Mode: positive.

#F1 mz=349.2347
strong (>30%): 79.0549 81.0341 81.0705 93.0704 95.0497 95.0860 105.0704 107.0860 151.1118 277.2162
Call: Likely formula C19H34O4 ([M+Na]+, ion C19H34NaO4+). Likely class: Fatty Acyls. This ion alone may not settle the call. Confidence 0.72. tR 718 s.
Fragment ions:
  79.0549: C6H7+
  81.0341: C5H5O+
  81.0705: C6H9+
  93.0704: C7H9+
  95.0497: C6H7O+
  95.0860: C7H11+
  105.0704: C8H9+
  107.0860: C8H11+
  151.1118: C10H15O+
  277.2162: C18H29O2+

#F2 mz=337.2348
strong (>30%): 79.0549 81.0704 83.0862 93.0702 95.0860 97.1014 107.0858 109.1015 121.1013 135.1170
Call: By mass alone: 135.1170 C10H15+, 121.1013 C9H13+, 109.1015 C8H13+, 107.0858 C8H11+, 97.1014 C7H13+, 95.0860 C7H11+, 93.0702 C7H9+, 83.0862 C6H11+, 81.0704 C6H9+, 79.0549 C6H7+. Candidate ion formulas, none certain: C18H34NaO4+ (score 0.11, explains 85%). tR 709 s.

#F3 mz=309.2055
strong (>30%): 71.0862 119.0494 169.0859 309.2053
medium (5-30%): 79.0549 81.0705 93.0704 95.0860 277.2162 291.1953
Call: Composition C18H29O4+; not identified further. A better scan would help confirm this. Confidence 0.96. tR 685 s.
Fragment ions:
  71.0862: C5H11+
  79.0549: C6H7+
  81.0705: C6H9+
  93.0704: C7H9+
  95.0860: C7H11+
  119.0494: C8H7O+
  169.0859: C9H13O3+
  291.1953: C18H27O3+
  309.2053: C18H29O4+ precursor

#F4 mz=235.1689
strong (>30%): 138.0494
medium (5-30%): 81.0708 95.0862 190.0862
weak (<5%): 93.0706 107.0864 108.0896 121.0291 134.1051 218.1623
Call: Likely formula C15H22O2 ([M+H]+, ion C15H23O2+). Some main peaks are unassigned, so the spectrum may be mixed. tR 676 s.

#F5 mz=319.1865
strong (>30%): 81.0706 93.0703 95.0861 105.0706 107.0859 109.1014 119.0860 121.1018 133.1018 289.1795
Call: By mass alone: 121.1018 C9H13+, 119.0860 C9H11+, 109.1014 C8H13+, 107.0859 C8H11+, 105.0706 C8H9+, 95.0861 C7H11+, 93.0703 C7H9+, 81.0706 C6H9+. tR 676 s.

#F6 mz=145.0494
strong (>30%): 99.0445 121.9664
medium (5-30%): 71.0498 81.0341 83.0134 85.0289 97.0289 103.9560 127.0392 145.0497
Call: Composition C6H9O4+; not identified further. Confidence 1.00. tR 707 s.
Fragment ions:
  71.0498: C4H7O+
  81.0341: C5H5O+
  83.0134: C4H3O2+
  85.0289: C4H5O2+
  97.0289: C5H5O2+
  99.0445: C5H7O2+
  127.0392: C6H7O3+
  145.0497: C6H9O4+ precursor

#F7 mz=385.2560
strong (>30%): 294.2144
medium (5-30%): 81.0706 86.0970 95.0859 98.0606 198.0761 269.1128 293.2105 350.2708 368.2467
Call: By mass alone: 98.0606 C5H8NO+, 95.0859 C7H11+, 86.0970 C5H12N+, 81.0706 C6H9+. tR 679 s.

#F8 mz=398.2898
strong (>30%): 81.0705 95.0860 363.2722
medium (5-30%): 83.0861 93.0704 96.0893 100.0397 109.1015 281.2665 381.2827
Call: Composition C22H40NO5+; not identified further. A better scan would help confirm this. tR 713 s.

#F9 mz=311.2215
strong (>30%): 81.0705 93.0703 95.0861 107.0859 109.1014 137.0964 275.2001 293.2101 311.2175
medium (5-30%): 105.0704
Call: Composition C18H31O4+; not identified further. Likely class: Fatty Acyls. Confidence 1.00. tR 683 s.
Fragment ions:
  81.0705: C6H9+
  93.0703: C7H9+
  95.0861: C7H11+
  105.0704: C8H9+
  107.0859: C8H11+
  109.1014: C8H13+
  137.0964: C9H13O+

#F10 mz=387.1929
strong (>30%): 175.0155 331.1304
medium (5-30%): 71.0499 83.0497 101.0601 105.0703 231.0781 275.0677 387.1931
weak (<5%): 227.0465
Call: Tentative composition C21H27N2O5+. A better scan would help confirm this. Confidence 0.69. tR 666 s.
Fragment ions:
  71.0499: C4H7O+
  83.0497: C5H7O+
  101.0601: C5H9O2+
  105.0703: C8H9+
  227.0465: C12H7N2O3+
  275.0677: C13H11N2O5+
  331.1304: C17H19N2O5+
  387.1931: C21H27N2O5+ precursor

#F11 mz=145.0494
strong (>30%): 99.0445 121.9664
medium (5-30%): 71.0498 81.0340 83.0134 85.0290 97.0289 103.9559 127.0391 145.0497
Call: Composition C6H9O4+; not identified further. Confidence 1.00. tR 682 s.
Fragment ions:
  71.0498: C4H7O+
  81.0340: C5H5O+
  83.0134: C4H3O2+
  85.0290: C4H5O2+
  97.0289: C5H5O2+
  99.0445: C5H7O2+
  127.0391: C6H7O3+
  145.0497: C6H9O4+ precursor

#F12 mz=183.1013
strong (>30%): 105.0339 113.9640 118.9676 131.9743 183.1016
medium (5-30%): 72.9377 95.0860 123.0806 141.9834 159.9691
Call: Composition C10H15O3+; not identified further. Some main peaks are unassigned, so the spectrum may be mixed. tR 683 s.

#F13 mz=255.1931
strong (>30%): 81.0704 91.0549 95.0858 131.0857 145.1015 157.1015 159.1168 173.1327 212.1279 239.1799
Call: No annotation. tR 714 s.

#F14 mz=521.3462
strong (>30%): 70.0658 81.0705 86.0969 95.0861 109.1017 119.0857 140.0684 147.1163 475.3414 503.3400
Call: Mass differences fit CH2O2 to 475.3414. By mass alone: 119.0857 C9H11+, 109.1017 C8H13+, 95.0861 C7H11+, 86.0969 C5H12N+, 81.0705 C6H9+, 70.0658 C4H8N+. Possible markers: 86.0969 (leucine or isoleucine immonium), 70.0658 (proline immonium). tR 688 s.

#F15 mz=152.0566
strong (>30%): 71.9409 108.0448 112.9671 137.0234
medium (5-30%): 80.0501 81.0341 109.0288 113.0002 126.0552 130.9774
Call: By mass alone: 109.0288 C6H5O2+, 108.0448 C6H6NO+, 81.0341 C5H5O+. tR 684 s.

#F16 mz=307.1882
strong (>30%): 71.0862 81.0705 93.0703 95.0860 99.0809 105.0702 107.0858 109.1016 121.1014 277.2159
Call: Tentative composition C16H28NaO4+. A better scan would help confirm this. Confidence 0.72. tR 705 s.
Fragment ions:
  71.0862: C5H11+
  81.0705: C6H9+
  93.0703: C7H9+
  95.0860: C7H11+
  99.0809: C6H11O+
  105.0702: C8H9+
  107.0858: C8H11+
  109.1016: C8H13+
  121.1014: C9H13+

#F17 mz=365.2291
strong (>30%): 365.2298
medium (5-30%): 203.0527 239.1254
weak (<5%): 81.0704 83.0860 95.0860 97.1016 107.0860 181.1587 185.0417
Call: By mass alone: 107.0860 C8H11+, 97.1016 C7H13+, 95.0860 C7H11+, 83.0860 C6H11+, 81.0704 C6H9+. tR 715 s.

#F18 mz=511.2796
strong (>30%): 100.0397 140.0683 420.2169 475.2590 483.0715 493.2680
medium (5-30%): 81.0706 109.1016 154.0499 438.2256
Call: Likely formula C29H38N2O6 ([M+H]+, ion C29H39N2O6+). Confidence 0.96. tR 688 s.
Fragment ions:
  81.0706: C6H9+
  100.0397: C4H6NO2+
  109.1016: C8H13+
  154.0499: C7H8NO3+
  420.2169: C26H30NO4+
  475.2590: C29H35N2O4+

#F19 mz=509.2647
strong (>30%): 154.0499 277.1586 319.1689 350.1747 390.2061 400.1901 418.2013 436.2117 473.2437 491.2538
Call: Likely formula C29H36N2O6 ([M+H]+, ion C29H37N2O6+). Confidence 0.86. tR 712 s.
Fragment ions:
  154.0499: C7H8NO3+
  277.1586: C20H21O+
  319.1689: C22H23O2+
  350.1747: C22H24NO3+
  390.2061: C25H28NO3+
  400.1901: C23H28O6+•
  418.2013: C26H28NO4+
  436.2117: C26H30NO5+
  473.2437: C29H33N2O4+
  491.2538: C29H35N2O5+

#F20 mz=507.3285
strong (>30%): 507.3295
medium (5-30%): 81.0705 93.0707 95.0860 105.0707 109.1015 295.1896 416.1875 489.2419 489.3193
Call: Mass differences fit H2O to 489.3193. By mass alone: 109.1015 C8H13+, 95.0860 C7H11+, 81.0705 C6H9+. tR 708 s.

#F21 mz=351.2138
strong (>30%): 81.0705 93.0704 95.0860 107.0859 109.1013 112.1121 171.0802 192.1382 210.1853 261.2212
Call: By mass alone: 112.1121 C7H14N+, 109.1013 C8H13+, 107.0859 C8H11+, 95.0860 C7H11+, 93.0704 C7H9+, 81.0705 C6H9+. tR 689 s.

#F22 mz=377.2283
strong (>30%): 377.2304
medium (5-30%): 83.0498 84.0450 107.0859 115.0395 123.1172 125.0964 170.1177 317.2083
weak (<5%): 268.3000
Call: Mass differences fit C2H4O2 to 317.2083. Candidate ion formulas, none certain: C17H33N2O7+ (score 0.87, explains 75%). Top candidate: [M+H]+ of C17H32N2O7. Under C17H33N2O7+: fragment formulas: 317.2083 C15H29N2O5+, 170.1177 C9H16NO2+, 125.0964 C8H13O+, 123.1172 C9H15+, 115.0395 C5H7O3+, 107.0859 C8H11+, 84.0450 C4H6NO+, 83.0498 C5H7O+. tR 673 s.

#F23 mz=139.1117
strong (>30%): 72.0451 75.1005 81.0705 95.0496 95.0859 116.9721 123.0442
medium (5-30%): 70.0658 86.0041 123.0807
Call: By mass alone: 123.0807 C8H11O+, 95.0859 C7H11+, 95.0496 C6H7O+, 81.0705 C6H9+, 70.0658 C4H8N+. Possible markers: 70.0658 (proline immonium). tR 686 s.

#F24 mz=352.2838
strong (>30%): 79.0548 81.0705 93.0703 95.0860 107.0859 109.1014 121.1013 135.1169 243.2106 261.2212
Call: Composition C21H38NO3+; not identified further. Confidence 0.98. tR 697 s.
Fragment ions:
  79.0548: C6H7+
  81.0705: C6H9+
  93.0703: C7H9+
  95.0860: C7H11+
  107.0859: C8H11+
  109.1014: C8H13+
  121.1013: C9H13+
  135.1169: C10H15+
  243.2106: C18H27+
  261.2212: C18H29O+

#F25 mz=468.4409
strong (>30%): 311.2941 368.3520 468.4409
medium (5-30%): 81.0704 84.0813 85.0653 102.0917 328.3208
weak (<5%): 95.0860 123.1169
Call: Likely CCCCCCCCCCCCCCCCCC(=O)OCCN1C(C)(C)CC(O)CC1(C)C or a close isomer (C29H57NO3, [M+H]+). Likely class: Fatty Acyls. Confidence 0.71. tR 702 s.
Structure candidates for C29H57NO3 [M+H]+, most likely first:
  CCCCCCCCCCCCCCCCCC(=O)OCCN1C(C)(C)CC(O)CC1(C)C 0.71
  not listed 0.29
Fragment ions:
  81.0704: C6H9+
  84.0813: C5H10N+
  85.0653: C5H9O+
  95.0860: C7H11+
  102.0917: C5H12NO+
  123.1169: C9H15+
  311.2941: C20H39O2+
  328.3208: C20H42NO2+
  368.3520: C23H46NO2+
  468.4409: C29H58NO3+ precursor

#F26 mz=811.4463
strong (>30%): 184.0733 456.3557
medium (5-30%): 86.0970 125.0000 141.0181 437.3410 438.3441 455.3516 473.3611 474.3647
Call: By mass alone: 86.0970 C5H12N+. tR 671 s.

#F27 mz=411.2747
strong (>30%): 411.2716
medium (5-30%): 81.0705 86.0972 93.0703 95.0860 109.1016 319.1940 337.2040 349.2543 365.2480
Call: By mass alone: 109.1016 C8H13+, 95.0860 C7H11+, 93.0703 C7H9+, 81.0705 C6H9+. tR 665 s.

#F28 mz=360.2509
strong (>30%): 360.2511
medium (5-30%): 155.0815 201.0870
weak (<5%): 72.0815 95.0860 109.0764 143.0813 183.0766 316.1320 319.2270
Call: Composition C20H35NNaO3+; not identified further. This ion alone may not settle the call. tR 692 s.

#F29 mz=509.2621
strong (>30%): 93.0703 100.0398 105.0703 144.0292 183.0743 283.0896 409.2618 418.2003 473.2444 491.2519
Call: Mass differences fit H2O to 491.2519, C3H9NO2 to 418.2003. By mass alone: 144.0292 C5H6NO4+, 105.0703 C8H9+, 100.0398 C4H6NO2+, 93.0703 C7H9+. tR 690 s.

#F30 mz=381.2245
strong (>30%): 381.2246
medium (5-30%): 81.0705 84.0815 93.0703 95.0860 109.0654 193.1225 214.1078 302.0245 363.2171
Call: By mass alone: 109.0654 C7H9O+, 95.0860 C7H11+, 93.0703 C7H9+, 84.0815 C5H10N+, 81.0705 C6H9+. Possible markers: 84.0815 (lysine or pipecolate immonium). tR 677 s.

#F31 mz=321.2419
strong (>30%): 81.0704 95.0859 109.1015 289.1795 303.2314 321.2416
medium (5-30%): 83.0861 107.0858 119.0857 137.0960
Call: [M+H]+ of C20H32O3, probably CC1=C(CCC(C)CC(=O)O)C2(C)CCCC(C)(C)C2C(=O)C1. Confidence 0.76. tR 704 s.
Structure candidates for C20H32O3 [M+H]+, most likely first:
  CC1=C(CCC(C)CC(=O)O)C2(C)CCCC(C)(C)C2C(=O)C1 0.76
  CC1=C(CCC(C)CC(=O)O)C2(C)CCCC(C)(C)C2CC1=O 0.06
  not listed 0.18
Fragment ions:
  81.0704: C6H9+
  83.0861: C6H11+
  95.0859: C7H11+
  107.0858: C8H11+
  109.1015: C8H13+
  119.0857: C9H11+
  137.0960: C9H13O+
  321.2416: C20H33O3+ precursor

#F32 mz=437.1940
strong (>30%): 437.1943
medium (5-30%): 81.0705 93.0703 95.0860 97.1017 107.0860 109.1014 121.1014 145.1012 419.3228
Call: Tentative composition C24H30NaO6+. A better scan would help confirm this. Confidence 0.52. tR 699 s.
Structure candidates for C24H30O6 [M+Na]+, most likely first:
  Eplerenone, COC(=O)C1CC2=CC(=O)CCC2(C)C23OC2CC2(C)C(CCC24CCC(=O)O4)C13 0.11
  not listed 0.89
Fragment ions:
  81.0705: C6H9+
  93.0703: C7H9+
  95.0860: C7H11+
  97.1017: C7H13+
  107.0860: C8H11+
  109.1014: C8H13+
  121.1014: C9H13+
  145.1012: C11H13+
  437.1943: C24H30NaO6+ precursor

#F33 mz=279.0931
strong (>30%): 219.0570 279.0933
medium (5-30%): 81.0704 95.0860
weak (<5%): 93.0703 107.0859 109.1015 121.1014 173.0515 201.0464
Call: Composition C18H16OP+; not identified further. tR 682 s.

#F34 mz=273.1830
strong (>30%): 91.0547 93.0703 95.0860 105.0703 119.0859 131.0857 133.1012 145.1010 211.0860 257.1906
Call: By mass alone: 145.1010 C11H13+, 133.1012 C10H13+, 119.0859 C9H11+, 105.0703 C8H9+, 95.0860 C7H11+, 93.0703 C7H9+, 91.0547 C7H7+. Possible markers: 91.0547 (benzyl or tropylium). tR 679 s.

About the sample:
Organism or sample type: Streptomyces clavuligerus
MS platform: Q Exactive
Sample: genotype: nocE overexpression; extract: methanol
Data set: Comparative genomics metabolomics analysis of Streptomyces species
